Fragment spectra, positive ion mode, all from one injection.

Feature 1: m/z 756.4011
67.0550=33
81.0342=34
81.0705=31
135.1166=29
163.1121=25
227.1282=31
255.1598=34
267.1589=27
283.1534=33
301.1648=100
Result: By mass alone: 163.1121 C11H15O+, 81.0705 C6H9+, 81.0342 C5H5O+. Tentative formulas, best first: C47H54N3O6+ 0.10. It comes off at 370 s.

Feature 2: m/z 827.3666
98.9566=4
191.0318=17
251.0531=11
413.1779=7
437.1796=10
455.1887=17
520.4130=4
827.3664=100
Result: Likely formula C38H60O18 ([M+Na]+, ion C38H60NaO18+). It comes off at 367 s.
Assigned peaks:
191.0318 C8H8NaO4+
251.0531 C10H12NaO6+
437.1796 C20H30NaO9+
827.3664 C38H60NaO18+ (precursor)

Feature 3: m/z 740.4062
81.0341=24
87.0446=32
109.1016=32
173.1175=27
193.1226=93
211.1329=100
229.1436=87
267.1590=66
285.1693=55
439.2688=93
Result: By mass alone: 173.1175 C9H17O3+, 109.1016 C8H13+, 87.0446 C4H7O2+, 81.0341 C5H5O+. It comes off at 367 s.

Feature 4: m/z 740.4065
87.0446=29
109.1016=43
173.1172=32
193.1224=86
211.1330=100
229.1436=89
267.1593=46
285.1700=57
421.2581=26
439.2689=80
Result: By mass alone: 109.1016 C8H13+, 87.0446 C4H7O2+. It comes off at 365 s.

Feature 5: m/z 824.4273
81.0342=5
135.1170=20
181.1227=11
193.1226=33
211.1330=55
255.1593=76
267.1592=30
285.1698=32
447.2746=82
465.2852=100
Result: Best ion formula, uncertain: C38H66NO18+. It comes off at 360 s.
Assigned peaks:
81.0342 C5H5O+
135.1170 C10H15+
181.1227 C11H17O2+
193.1226 C12H17O2+
211.1330 C12H19O3+
255.1593 C14H23O4+
267.1592 C15H23O4+
285.1698 C15H25O5+
447.2746 C26H39O6+
465.2852 C26H41O7+

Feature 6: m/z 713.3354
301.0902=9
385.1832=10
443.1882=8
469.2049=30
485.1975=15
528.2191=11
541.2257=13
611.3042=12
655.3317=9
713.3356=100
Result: Likely formula C33H54O15 ([M+Na]+, ion C33H54NaO15+). This ion alone may not settle the call. It comes off at 367 s.
Assigned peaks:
301.0902 C11H18NaO8+
469.2049 C21H34NaO10+
528.2191 C23H37NaO12+•
611.3042 C29H48NaO12+
655.3317 C31H52NaO13+
713.3356 C33H54NaO15+ (precursor)

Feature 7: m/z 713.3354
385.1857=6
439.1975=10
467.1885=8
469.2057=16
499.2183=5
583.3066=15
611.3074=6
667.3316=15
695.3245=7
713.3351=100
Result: Precursor loses CH2O2 to 667.3316. It comes off at 362 s.

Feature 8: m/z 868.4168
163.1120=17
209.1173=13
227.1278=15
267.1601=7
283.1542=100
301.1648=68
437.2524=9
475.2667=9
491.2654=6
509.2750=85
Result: Best ion formula, uncertain: C39H66NO20+. It comes off at 360 s.
Assigned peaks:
163.1120 C11H15O+
209.1173 C12H17O3+
227.1278 C12H19O4+
267.1601 C15H23O4+
283.1542 C15H23O5+
301.1648 C15H25O6+
491.2654 C27H39O8+
509.2750 C27H41O9+

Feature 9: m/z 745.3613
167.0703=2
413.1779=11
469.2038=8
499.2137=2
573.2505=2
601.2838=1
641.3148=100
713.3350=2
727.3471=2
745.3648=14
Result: Tentative formulas, best first: C31H57N2O18+ 0.18. It comes off at 364 s.

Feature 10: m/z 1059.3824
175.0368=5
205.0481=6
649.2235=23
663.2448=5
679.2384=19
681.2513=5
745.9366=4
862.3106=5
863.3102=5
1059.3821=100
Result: Best ion formula, uncertain: C53H64NaO21+. It comes off at 366 s.

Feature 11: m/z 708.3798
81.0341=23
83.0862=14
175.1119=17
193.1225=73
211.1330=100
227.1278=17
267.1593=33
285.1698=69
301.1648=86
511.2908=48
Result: Likely formula C33H54O15 ([M+NH4]+, ion C33H58NO15+). It comes off at 367 s.
Assigned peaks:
81.0341 C5H5O+
83.0862 C6H11+
175.1119 C12H15O+
193.1225 C12H17O2+
211.1330 C12H19O3+
227.1278 C12H19O4+
267.1593 C15H23O4+
285.1698 C15H25O5+
301.1648 C15H25O6+
511.2908 C27H43O9+

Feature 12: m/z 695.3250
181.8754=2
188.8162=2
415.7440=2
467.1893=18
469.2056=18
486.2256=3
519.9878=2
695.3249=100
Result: Tentative formulas, best first: C33H52NaO14+ 0.37; C28H56O17P+ 0.10. It comes off at 364 s.

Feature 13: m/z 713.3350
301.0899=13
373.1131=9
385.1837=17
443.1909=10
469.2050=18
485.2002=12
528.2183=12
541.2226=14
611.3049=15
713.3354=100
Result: Likely formula C33H54O15 ([M+Na]+, ion C33H54NaO15+). This ion alone may not settle the call. It comes off at 369 s.
Assigned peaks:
301.0899 C11H18NaO8+
385.1837 C17H30NaO8+
443.1909 C19H32NaO10+
469.2050 C21H34NaO10+
485.2002 C21H34NaO11+
528.2183 C23H37NaO12+•
611.3049 C29H48NaO12+
713.3354 C33H54NaO15+ (precursor)

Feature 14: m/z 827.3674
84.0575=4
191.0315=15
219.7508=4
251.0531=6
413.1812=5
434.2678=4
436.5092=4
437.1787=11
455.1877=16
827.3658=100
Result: Likely formula C38H60O18 ([M+Na]+, ion C38H60NaO18+). It comes off at 364 s.
Assigned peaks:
191.0315 C8H8NaO4+
251.0531 C10H12NaO6+
413.1812 C20H29O9+
434.2678 C25H38O6+•
437.1787 C20H30NaO9+
827.3658 C38H60NaO18+ (precursor)

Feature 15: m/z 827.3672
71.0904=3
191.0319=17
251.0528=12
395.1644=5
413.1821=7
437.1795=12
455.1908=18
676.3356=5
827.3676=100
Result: Likely formula C38H60O18 ([M+Na]+, ion C38H60NaO18+). It comes off at 365 s.
Assigned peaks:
191.0319 C8H8NaO4+
251.0528 C10H12NaO6+
413.1821 C20H29O9+
437.1795 C20H30NaO9+
455.1908 C20H32NaO10+
827.3676 C38H60NaO18+ (precursor)

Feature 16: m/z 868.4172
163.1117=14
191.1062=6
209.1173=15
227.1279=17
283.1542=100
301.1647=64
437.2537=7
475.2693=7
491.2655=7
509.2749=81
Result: Best ion formula, uncertain: C39H66NO20+. It comes off at 359 s.
Assigned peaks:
163.1117 C11H15O+
209.1173 C12H17O3+
227.1279 C12H19O4+
283.1542 C15H23O5+
301.1647 C15H25O6+
437.2537 C24H37O7+
491.2655 C27H39O8+
509.2749 C27H41O9+

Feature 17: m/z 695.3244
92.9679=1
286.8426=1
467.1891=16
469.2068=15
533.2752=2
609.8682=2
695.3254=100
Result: Best ion formula, uncertain: C33H52NaO14+. It comes off at 367 s.
Assigned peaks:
467.1891 C21H32NaO10+
469.2068 C21H34NaO10+
533.2752 C27H42NaO9+
695.3254 C33H52NaO14+ (precursor)

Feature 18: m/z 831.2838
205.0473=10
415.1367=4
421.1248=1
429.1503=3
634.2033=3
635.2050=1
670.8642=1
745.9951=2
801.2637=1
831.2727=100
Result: Best ion formula, uncertain: C42H48NaO16+. It comes off at 359 s.
Assigned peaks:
205.0473 C9H10NaO4+
415.1367 C20H24NaO8+
421.1248 C31H17O2+
429.1503 C30H21O3+
634.2033 C32H35NaO12+•

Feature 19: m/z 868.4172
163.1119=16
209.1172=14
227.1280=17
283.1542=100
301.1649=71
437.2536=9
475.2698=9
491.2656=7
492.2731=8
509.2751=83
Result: Best ion formula, uncertain: C39H66NO20+. It comes off at 362 s.
Assigned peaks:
163.1119 C11H15O+
209.1172 C12H17O3+
227.1280 C12H19O4+
283.1542 C15H23O5+
301.1649 C15H25O6+
475.2698 C27H39O7+
491.2656 C27H39O8+
509.2751 C27H41O9+

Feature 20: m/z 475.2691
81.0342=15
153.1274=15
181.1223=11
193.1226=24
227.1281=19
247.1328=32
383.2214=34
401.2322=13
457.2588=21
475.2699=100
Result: The ion is C27H39O7+. It comes off at 369 s.
Assigned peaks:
81.0342 C5H5O+
153.1274 C10H17O+
181.1223 C11H17O2+
193.1226 C12H17O2+
227.1281 C12H19O4+
247.1328 C15H19O3+
457.2588 C27H37O6+
475.2699 C27H39O7+ (precursor)

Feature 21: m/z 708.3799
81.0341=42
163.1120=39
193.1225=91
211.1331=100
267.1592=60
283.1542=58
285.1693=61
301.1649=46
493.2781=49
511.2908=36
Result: Likely formula C33H54O15 ([M+NH4]+, ion C33H58NO15+). It comes off at 366 s.
Assigned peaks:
81.0341 C5H5O+
163.1120 C11H15O+
193.1225 C12H17O2+
211.1331 C12H19O3+
267.1592 C15H23O4+
283.1542 C15H23O5+
301.1649 C15H25O6+
511.2908 C27H43O9+

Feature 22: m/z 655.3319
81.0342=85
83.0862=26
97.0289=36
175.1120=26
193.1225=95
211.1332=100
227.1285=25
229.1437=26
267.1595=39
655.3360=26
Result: Best ion formula, uncertain: C33H51O13+. It comes off at 369 s.
Assigned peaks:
81.0342 C5H5O+
83.0862 C6H11+
97.0289 C5H5O2+
175.1120 C12H15O+
193.1225 C12H17O2+
211.1332 C12H19O3+
227.1285 C12H19O4+
229.1437 C12H21O4+
267.1595 C15H23O4+
655.3360 C33H51O13+ (precursor)

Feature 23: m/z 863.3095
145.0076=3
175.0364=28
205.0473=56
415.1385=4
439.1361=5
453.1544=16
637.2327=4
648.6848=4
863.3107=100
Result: Best ion formula, uncertain: C43H52NaO17+. It comes off at 358 s.
Assigned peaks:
175.0364 C8H8NaO3+
205.0473 C9H10NaO4+
415.1385 C20H24NaO8+
453.1544 C23H26NaO8+
637.2327 C25H42NaO17+
863.3107 C43H52NaO17+ (precursor)
Ranked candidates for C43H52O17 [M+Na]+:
COc1cc(C(O)C(CO)Oc2c(OC)cc(C(O)C(CO)Oc3c(OC)cc(C4OCC5C(c6cc(OC)c(O)c(OC)c6)OCC45)cc3OC)cc2OC)ccc1O 0.30
5'-Methoxyhedyotisol A, COc1cc(C(O)C(CO)Oc2c(OC)cc(C3OCC4C(c5cc(OC)c(OC(CO)C(O)c6cc(OC)c(O)c(OC)c6)c(OC)c5)OCC34)cc2OC)ccc1O 0.23
COc1ccc(C(O)C(CO)Oc2c(OC)cc(C3OCC4C(c5cc(OC)c(OC(CO)C(O)c6cc(OC)c(O)c(OC)c6)c(OC)c5)OCC34)cc2OC)cc1O 0.04
none of these 0.43

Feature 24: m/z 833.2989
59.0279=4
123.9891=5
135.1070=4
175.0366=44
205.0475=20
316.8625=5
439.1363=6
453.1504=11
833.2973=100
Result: Likely formula C42H50O16 ([M+Na]+, ion C42H50NaO16+). It comes off at 364 s.
Assigned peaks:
175.0366 C8H8NaO3+
205.0475 C9H10NaO4+
453.1504 C32H21O3+
833.2973 C42H50NaO16+ (precursor)
Ranked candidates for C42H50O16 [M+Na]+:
COc1cc(C(O)C(CO)Oc2c(OC)cc(C3OCC4C(c5cc(OC)c(OC(CO)C(O)c6ccc(O)c(OC)c6)c(OC)c5)OCC34)cc2OC)ccc1O 0.22
COc1cc(C(O)C(CO)Oc2ccc(C(O)C(CO)Oc3c(OC)cc(C4OCC5C(c6cc(OC)c(O)c(OC)c6)OCC45)cc3OC)cc2OC)ccc1O 0.06
COc1cc(C(O)C(CO)Oc2c(OC)cc(C(O)C(CO)Oc3c(OC)cc(C4Oc5c(OC)cc(C=CCO)cc5C4CO)cc3OC)cc2OC)ccc1O 0.05
COc1cc(C(O)C(CO)Oc2c(OC)cc(C3OCC4C(c5cc(OC)c(OC(CO)C(O)c6cccc(O)c6OC)c(OC)c5)OCC34)cc2OC)ccc1O 0.04
none of these 0.63

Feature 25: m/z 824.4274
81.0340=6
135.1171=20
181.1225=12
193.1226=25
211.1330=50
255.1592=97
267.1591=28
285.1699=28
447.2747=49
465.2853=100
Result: Best ion formula, uncertain: C38H66NO18+. It comes off at 359 s.
Assigned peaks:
81.0340 C5H5O+
135.1171 C10H15+
181.1225 C11H17O2+
193.1226 C12H17O2+
211.1330 C12H19O3+
255.1592 C14H23O4+
285.1699 C15H25O5+
447.2747 C26H39O6+
465.2853 C26H41O7+

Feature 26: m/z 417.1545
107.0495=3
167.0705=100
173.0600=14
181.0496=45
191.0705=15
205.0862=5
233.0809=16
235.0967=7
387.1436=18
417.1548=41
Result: Tentatively Ciwujiatone, COc1cc(C(=O)C2COC(c3cc(OC)c(O)c(OC)c3)C2CO)cc(OC)c1O (C22H26O9, [M+H-H2O]+). Likely class: Furanoid lignans. It comes off at 359 s.
Assigned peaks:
167.0705 C9H11O3+
173.0600 C11H9O2+
181.0496 C9H9O4+
191.0705 C11H11O3+
205.0862 C12H13O3+
233.0809 C13H13O4+
235.0967 C13H15O4+
417.1548 C22H25O8+ (precursor)
Ranked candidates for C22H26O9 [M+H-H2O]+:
Ciwujiatone, COc1cc(C(=O)C2COC(c3cc(OC)c(O)c(OC)c3)C2CO)cc(OC)c1O 0.60
COc1cc(C2OCC3C2COC3(O)c2cc(OC)c(O)c(OC)c2)cc(OC)c1O (in silico) 0.03
none of these 0.37

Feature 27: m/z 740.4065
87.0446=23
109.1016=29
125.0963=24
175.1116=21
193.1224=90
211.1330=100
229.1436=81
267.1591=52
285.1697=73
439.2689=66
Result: By mass alone: 125.0963 C8H13O+, 109.1016 C8H13+, 87.0446 C4H7O2+. It comes off at 364 s.

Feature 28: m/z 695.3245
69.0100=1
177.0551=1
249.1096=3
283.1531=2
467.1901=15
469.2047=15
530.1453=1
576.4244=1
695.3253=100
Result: Best ion formula, uncertain: C33H52NaO14+. It comes off at 368 s.
Assigned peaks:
177.0551 C10H9O3+
283.1531 C13H24NaO5+
467.1901 C21H32NaO10+
469.2047 C21H34NaO10+
695.3253 C33H52NaO14+ (precursor)

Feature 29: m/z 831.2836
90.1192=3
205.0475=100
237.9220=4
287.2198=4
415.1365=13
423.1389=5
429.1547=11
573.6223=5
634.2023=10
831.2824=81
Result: Likely formula C42H48O16 ([M+Na]+, ion C42H48NaO16+). It comes off at 362 s.
Assigned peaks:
205.0475 C9H10NaO4+
423.1389 C31H19O2+
831.2824 C42H48NaO16+ (precursor)
Ranked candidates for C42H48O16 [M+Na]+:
COc1cc(C(O)C(CO)Oc2c(OC)cc(C(O)C(CO)Oc3c(OC)cc(C4Oc5c(OC)cc(C=CC=O)cc5C4CO)cc3OC)cc2OC)ccc1O 0.28
COc1cc(C(O)C(CO)Oc2c(OC)cc(C3Oc4c(OC)cc(C=CC=O)cc4C3CO)cc2OC)ccc1OC(CO)C(O)c1cc(OC)c(O)c(OC)c1 (in silico) 0.08
none of these 0.64

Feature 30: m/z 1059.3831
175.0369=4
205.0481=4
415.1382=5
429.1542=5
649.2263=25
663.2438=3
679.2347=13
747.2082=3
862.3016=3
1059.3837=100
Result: Best ion formula, uncertain: C53H64NaO21+. It comes off at 360 s.
Assigned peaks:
175.0369 C8H8NaO3+
205.0481 C9H10NaO4+
415.1382 C20H24NaO8+
429.1542 C21H26NaO8+
649.2263 C33H38NaO12+
663.2438 C34H40NaO12+
747.2082 C40H36NaO13+
1059.3837 C53H64NaO21+ (precursor)
Ranked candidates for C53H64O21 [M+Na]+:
COc1cc(C(O)C(CO)Oc2ccc(C(O)C(CO)Oc3c(OC)cc(C4OCC5C(c6cc(OC)c(OC(CO)C(O)c7cc(OC)c(O)c(OC)c7)c(OC)c6)OCC45)cc3OC)cc2OC)ccc1O (in silico) 0.06
COc1cc(C(O)C(CO)Oc2c(OC)cc(C(O)C(CO)Oc3c(OC)cc(C4OCC5C(c6cc(OC)c(OC(CO)C(O)c7ccc(O)c(OC)c7)c(OC)c6)OCC45)cc3OC)cc2OC)ccc1O (in silico) 0.05
none of these 0.89

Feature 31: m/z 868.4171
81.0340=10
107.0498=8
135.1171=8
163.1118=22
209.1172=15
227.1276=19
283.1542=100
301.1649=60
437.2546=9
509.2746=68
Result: Best ion formula, uncertain: C39H66NO20+. It comes off at 364 s.
Assigned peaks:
81.0340 C5H5O+
107.0498 C7H7O+
135.1171 C10H15+
163.1118 C11H15O+
209.1172 C12H17O3+
283.1542 C15H23O5+
301.1649 C15H25O6+
437.2546 C24H37O7+

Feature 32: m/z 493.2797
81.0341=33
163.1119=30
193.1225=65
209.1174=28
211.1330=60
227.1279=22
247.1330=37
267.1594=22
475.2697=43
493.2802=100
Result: Best ion formula, uncertain: C27H41O8+. It comes off at 369 s.
Assigned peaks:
81.0341 C5H5O+
163.1119 C11H15O+
193.1225 C12H17O2+
209.1174 C12H17O3+
211.1330 C12H19O3+
227.1279 C12H19O4+
247.1330 C15H19O3+
267.1594 C15H23O4+
475.2697 C27H39O7+
493.2802 C27H41O8+ (precursor)

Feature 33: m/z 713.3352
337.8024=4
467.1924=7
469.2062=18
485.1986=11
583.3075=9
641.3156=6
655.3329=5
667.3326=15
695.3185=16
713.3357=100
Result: Likely formula C33H54O15 ([M+Na]+, ion C33H54NaO15+). This ion alone may not settle the call. It comes off at 365 s.
Assigned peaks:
467.1924 C23H31O10+
469.2062 C21H34NaO10+
641.3156 C30H50NaO13+
667.3326 C32H52NaO13+
713.3357 C33H54NaO15+ (precursor)

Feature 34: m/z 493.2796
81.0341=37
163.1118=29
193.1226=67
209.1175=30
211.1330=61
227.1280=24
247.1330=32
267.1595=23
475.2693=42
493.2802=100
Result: Best ion formula, uncertain: C27H41O8+. It comes off at 368 s.
Assigned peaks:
81.0341 C5H5O+
163.1118 C11H15O+
193.1226 C12H17O2+
209.1175 C12H17O3+
211.1330 C12H19O3+
227.1280 C12H19O4+
247.1330 C15H19O3+
267.1595 C15H23O4+
493.2802 C27H41O8+ (precursor)

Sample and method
Organism or sample type: Cercis canadensis
Acquired on: Orbitrap Fusion
Setting: botanical garden, adult live plants
Dataset: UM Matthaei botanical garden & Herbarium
